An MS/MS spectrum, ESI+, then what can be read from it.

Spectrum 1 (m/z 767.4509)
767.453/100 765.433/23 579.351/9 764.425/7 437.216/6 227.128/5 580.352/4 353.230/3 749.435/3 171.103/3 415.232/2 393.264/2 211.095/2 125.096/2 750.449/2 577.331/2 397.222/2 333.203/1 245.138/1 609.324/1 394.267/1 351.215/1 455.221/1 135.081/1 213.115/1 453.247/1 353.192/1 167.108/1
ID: Fragments with one fitting formula: 135.081 C9H11O+. Formula: undetermined. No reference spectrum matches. Retention 6.8 min.

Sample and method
Organism or sample type: Homo sapiens
Acquired on: maXis
Study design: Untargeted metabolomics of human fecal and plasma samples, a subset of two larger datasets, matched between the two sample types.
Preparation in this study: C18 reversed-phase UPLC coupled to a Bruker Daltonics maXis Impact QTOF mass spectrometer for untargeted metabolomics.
Sample: method: C18 RP-UPLC, Bruker maXis Impact
Data set: ONR Fecal match - ONR Plasma match
Keywords: human feces, human plasma
